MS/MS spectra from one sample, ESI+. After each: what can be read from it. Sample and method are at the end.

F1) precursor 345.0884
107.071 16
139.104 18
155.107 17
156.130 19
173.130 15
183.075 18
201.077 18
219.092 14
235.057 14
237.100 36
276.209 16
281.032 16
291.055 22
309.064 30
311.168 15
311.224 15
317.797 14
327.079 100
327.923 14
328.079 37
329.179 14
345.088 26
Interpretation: Neutral losses: H2O to 327.079, 3 H2O to 291.055. No confident formula. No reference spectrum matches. Observed at 3.9 min.

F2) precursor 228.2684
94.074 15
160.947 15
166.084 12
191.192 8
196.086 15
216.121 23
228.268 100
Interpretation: Best ion formula, uncertain: C15H34N+. Observed at 5.5 min.

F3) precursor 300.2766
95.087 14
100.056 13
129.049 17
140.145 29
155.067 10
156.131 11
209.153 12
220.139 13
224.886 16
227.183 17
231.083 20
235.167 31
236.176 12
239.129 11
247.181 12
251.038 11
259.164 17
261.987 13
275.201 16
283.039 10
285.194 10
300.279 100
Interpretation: Small ions: 140.145 C9H18N+, 95.087 C7H11+. No confident formula. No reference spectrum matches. Observed at 3.6 min.

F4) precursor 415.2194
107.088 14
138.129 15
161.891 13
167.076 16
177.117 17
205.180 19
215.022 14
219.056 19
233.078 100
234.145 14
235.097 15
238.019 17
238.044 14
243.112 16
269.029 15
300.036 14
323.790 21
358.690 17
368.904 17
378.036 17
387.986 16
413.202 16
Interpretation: Small ions: 138.129 C9H16N+. No confident formula. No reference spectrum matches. Observed at 3.3 min.

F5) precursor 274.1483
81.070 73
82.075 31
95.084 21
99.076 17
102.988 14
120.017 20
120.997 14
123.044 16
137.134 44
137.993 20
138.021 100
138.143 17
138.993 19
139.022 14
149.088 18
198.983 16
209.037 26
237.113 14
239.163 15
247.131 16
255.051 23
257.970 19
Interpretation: C13H24NO3S+; most likely C13H23NO3S as [M+H]+. No structure assigned. A better scan would help confirm this. Observed at 3.3 min.
Annotated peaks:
- m/z 138.021 C3H8NO3S+
- m/z 137.134 C10H17+
- m/z 123.044 C7H7O2+
- m/z 120.997 C3H5O3S+
- m/z 81.070 C6H9+
Possible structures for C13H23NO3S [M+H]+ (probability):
- 0.13 CC1(C)C2CCC1(C)C(NC(=O)CS(C)(=O)=O)C2 (in silico)
- 0.87 none of these

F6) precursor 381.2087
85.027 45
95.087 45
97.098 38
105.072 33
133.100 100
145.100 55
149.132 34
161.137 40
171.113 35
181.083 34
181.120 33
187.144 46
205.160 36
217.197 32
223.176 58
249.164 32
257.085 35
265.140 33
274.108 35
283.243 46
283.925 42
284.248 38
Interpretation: Neutral losses: C5H8O4 to 249.164. Small ions: 95.087 C7H11+. No confident formula. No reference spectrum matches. Observed at 4.3 min.

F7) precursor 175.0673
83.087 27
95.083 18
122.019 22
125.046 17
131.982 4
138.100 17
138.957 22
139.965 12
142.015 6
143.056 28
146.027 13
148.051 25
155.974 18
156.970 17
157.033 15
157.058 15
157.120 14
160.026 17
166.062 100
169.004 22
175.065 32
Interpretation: Neutral losses: H2O to 157.058. No confident formula. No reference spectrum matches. Observed at 2.0 min.

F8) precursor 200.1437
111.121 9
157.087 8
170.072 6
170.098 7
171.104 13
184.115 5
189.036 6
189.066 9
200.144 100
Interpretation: Best ion formula, uncertain: C14H18N+. Observed at 3.1 min.

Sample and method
Species: Homo sapiens
MS platform: maXis
Preparation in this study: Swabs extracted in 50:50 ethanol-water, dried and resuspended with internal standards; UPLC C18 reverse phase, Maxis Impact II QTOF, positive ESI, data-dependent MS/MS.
Time: Week 7
Method: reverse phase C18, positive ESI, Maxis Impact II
Clinical group: healthy
Material: skin swab, armpit
Project: Lululemon clothes study
